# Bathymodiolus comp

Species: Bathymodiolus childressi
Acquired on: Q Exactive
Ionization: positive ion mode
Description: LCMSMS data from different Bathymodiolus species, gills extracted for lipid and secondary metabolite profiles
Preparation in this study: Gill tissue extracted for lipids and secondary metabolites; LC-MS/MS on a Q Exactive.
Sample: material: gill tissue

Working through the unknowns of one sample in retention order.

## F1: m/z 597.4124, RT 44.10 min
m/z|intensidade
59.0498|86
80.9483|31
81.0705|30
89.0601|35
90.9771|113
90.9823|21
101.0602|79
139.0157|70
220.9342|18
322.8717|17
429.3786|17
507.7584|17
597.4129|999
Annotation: C35H58NaO6+; most likely C35H58O6 as [M+Na]+. No structure assigned. Another ion of the same compound would help confirm this.
Assigned peaks: m/z 597.4129 C35H58NaO6+ precursor; m/z 101.0602 C5H9O2+; m/z 81.0705 C6H9+; m/z 59.0498 C3H7O+

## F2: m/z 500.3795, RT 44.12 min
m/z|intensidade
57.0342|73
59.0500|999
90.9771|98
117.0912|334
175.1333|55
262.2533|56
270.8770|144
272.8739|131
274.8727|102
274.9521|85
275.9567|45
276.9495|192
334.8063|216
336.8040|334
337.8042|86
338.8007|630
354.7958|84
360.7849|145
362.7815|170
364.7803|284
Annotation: Ion formula probably C24H54NO9+. Another ion of the same compound would help confirm this. Some main peaks are unassigned, so the spectrum may be mixed.

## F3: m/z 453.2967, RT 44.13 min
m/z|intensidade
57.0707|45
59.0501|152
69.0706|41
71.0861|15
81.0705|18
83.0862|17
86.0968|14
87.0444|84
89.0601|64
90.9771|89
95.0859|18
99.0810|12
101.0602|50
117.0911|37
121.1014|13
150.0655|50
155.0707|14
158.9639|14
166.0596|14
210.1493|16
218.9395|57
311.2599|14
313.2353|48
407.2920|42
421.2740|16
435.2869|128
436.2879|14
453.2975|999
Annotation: Neutral losses: H2O to 435.2869, CH2O2 to 407.2920. Small ions: 155.0707 C8H11O3+, 121.1014 C9H13+, 117.0911 C6H13O2+, 101.0602 C5H9O2+, 99.0810 C6H11O+, 95.0859 C7H11+, 89.0601 C4H9O2+, 87.0444 C4H7O2+, 86.0968 C5H12N+, 83.0862 C6H11+, 81.0705 C6H9+, 71.0861 C5H11+. Commonly read as 89.0601 (polyethylene glycol unit), though other structures fit. No formula scored well. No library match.

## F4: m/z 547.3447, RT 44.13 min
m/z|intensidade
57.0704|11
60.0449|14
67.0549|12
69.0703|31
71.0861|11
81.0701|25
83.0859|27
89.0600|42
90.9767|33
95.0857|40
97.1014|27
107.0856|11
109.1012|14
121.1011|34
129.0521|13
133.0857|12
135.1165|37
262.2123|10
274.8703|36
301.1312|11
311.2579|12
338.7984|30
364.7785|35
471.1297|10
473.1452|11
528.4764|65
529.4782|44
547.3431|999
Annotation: Small ions: 121.1011 C9H13+, 109.1012 C8H13+, 107.0856 C8H11+, 97.1014 C7H13+, 95.0857 C7H11+, 89.0600 C4H9O2+, 83.0859 C6H11+, 81.0701 C6H9+, 71.0861 C5H11+, 69.0703 C5H9+, 67.0549 C5H7+, 60.0449 C2H6NO+, 57.0704 C4H9+. Commonly read as 89.0600 (polyethylene glycol unit), though other structures fit. No formula scored well. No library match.

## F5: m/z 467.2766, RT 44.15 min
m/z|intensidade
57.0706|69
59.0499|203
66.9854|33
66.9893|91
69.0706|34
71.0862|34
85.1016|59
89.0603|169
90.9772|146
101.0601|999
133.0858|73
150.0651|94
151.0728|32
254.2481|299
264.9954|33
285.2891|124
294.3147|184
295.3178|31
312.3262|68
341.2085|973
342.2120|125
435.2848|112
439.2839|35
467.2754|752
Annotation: Small ions: 133.0858 C6H13O3+, 101.0601 C5H9O2+, 89.0603 C4H9O2+, 85.1016 C6H13+, 57.0706 C4H9+. Commonly read as 89.0603 (polyethylene glycol unit), though other structures fit. No formula scored well. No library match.

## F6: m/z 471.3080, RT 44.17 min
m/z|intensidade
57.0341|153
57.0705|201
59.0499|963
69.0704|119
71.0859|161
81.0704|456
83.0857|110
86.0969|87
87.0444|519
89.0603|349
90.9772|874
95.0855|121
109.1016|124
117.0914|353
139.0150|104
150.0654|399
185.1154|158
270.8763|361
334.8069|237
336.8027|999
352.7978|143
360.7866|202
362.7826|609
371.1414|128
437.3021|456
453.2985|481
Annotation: Ion formula probably C22H48O8P+. The call may need more than this one scan.

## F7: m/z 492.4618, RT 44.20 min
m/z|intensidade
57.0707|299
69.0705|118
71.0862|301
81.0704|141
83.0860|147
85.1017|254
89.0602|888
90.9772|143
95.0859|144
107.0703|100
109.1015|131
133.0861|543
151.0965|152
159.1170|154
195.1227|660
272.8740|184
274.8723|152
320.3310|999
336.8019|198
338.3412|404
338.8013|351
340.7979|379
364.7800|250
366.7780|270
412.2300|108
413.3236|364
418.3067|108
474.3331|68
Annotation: Ion formula probably C28H62NO5+.
Assigned peaks: m/z 195.1227 C8H19O5+; m/z 159.1170 C12H15+; m/z 151.0965 C6H15O4+; m/z 109.1015 C8H13+; m/z 107.0703 C4H11O3+; m/z 95.0859 C7H11+; m/z 85.1017 C6H13+; m/z 83.0860 C6H11+; m/z 81.0704 C6H9+; m/z 71.0862 C5H11+; m/z 69.0705 C5H9+; m/z 57.0707 C4H9+

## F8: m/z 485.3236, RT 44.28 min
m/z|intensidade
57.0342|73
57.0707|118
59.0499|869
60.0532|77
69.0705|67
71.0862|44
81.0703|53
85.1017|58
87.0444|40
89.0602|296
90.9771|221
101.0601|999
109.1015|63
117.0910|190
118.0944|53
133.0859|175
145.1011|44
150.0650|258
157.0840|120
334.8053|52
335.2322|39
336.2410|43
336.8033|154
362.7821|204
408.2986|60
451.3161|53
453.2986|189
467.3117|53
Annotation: Neutral losses: CH4O to 453.2986. Small ions: 133.0859 C6H13O3+, 117.0910 C6H13O2+, 109.1015 C8H13+, 101.0601 C5H9O2+, 89.0602 C4H9O2+, 85.1017 C6H13+, 81.0703 C6H9+, 69.0705 C5H9+, 57.0342 C3H5O+. Commonly read as 133.0859 (polyethylene glycol unit), 89.0602 (polyethylene glycol unit), though other structures fit. No formula scored well. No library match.

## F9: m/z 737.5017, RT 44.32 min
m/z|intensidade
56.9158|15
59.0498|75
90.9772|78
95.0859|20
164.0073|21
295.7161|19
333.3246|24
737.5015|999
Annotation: Small ions: 95.0859 C7H11+, 59.0498 C3H7O+. No formula scored well. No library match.

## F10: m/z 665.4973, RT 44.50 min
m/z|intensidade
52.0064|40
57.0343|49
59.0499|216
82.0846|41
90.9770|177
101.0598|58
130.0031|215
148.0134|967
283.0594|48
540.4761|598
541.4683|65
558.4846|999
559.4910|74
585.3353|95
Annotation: C36H71N2NaO5P+; most likely C36H71N2O5P as [M+Na]+. No structure assigned. Another ion of the same compound would help confirm this.
Assigned peaks: m/z 540.4761 C34H63NNaO2+ (C2H8NO3P lost); m/z 148.0134 C2H8NNaO3P+; m/z 101.0598 C5H9O2+; m/z 59.0499 C3H7O+; m/z 57.0343 C3H5O+

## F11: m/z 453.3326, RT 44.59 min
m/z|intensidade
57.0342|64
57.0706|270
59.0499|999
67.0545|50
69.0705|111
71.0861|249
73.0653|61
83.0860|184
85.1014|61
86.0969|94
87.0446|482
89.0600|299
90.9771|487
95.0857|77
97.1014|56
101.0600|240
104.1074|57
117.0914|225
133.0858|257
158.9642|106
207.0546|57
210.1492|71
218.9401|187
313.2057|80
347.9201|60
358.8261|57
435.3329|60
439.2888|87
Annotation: Small ions: 133.0858 C6H13O3+, 117.0914 C6H13O2+, 104.1074 C5H14NO+, 101.0600 C5H9O2+, 97.1014 C7H13+, 95.0857 C7H11+, 89.0600 C4H9O2+, 87.0446 C4H7O2+, 86.0969 C5H12N+, 85.1014 C6H13+, 83.0860 C6H11+, 73.0653 C4H9O+, 71.0861 C5H11+, 69.0705 C5H9+, 67.0545 C5H7+, 57.0706 C4H9+, 57.0342 C3H5O+. Commonly read as 133.0858 (polyethylene glycol unit), 89.0600 (polyethylene glycol unit), though other structures fit. No formula scored well. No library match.

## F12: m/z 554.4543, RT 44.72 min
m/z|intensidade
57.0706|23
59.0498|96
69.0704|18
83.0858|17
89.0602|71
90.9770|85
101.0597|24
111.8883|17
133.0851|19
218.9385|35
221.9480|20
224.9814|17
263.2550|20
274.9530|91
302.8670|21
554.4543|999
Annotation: Small ions: 101.0597 C5H9O2+, 89.0602 C4H9O2+, 83.0858 C6H11+, 69.0704 C5H9+, 59.0498 C3H7O+. Commonly read as 89.0602 (polyethylene glycol unit), though other structures fit. No formula scored well. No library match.

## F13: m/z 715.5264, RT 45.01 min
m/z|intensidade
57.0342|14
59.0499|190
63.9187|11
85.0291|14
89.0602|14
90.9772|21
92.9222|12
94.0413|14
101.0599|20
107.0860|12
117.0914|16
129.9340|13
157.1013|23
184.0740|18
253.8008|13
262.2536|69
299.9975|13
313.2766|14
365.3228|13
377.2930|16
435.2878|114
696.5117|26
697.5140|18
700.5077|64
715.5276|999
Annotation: Small ions: 157.1013 C12H13+, 117.0914 C6H13O2+, 107.0860 C8H11+, 101.0599 C5H9O2+, 89.0602 C4H9O2+, 85.0291 C4H5O2+. No formula scored well. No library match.

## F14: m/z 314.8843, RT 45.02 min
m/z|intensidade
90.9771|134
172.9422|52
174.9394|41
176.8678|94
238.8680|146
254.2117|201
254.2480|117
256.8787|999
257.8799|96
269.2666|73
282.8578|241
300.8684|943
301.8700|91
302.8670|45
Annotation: Likely inorganic or metal-containing ion.

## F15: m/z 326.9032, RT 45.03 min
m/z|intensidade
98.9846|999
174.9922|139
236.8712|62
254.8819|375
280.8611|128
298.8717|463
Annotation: Likely inorganic or metal-containing ion.

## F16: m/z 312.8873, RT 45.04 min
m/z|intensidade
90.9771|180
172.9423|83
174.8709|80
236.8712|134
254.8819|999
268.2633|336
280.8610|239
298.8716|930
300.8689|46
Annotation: Likely inorganic or metal-containing ion.

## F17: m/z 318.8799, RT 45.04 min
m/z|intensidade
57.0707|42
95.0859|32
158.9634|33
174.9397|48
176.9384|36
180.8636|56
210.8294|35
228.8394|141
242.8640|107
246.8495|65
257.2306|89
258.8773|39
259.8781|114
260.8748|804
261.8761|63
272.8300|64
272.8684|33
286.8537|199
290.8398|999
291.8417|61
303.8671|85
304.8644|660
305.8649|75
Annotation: Likely inorganic or metal-containing ion.

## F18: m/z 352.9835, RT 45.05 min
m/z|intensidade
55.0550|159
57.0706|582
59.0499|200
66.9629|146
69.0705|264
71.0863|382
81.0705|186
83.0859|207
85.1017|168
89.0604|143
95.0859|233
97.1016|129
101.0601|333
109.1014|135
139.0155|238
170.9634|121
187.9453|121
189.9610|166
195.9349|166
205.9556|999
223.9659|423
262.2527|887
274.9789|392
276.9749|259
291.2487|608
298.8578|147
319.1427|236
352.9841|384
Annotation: Small ions: 109.1014 C8H13+, 101.0601 C5H9O2+, 97.1016 C7H13+, 95.0859 C7H11+, 89.0604 C4H9O2+, 85.1017 C6H13+, 83.0859 C6H11+, 81.0705 C6H9+, 69.0705 C5H9+. No formula scored well. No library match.

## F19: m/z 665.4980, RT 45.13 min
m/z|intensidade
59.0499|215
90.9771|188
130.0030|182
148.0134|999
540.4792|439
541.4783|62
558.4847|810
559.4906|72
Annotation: C36H71N2NaO5P+; most likely C36H71N2O5P as [M+Na]+. No structure assigned. Another ion of the same compound would help confirm this.
Assigned peaks: m/z 148.0134 C2H8NNaO3P+; m/z 59.0499 C3H7O+
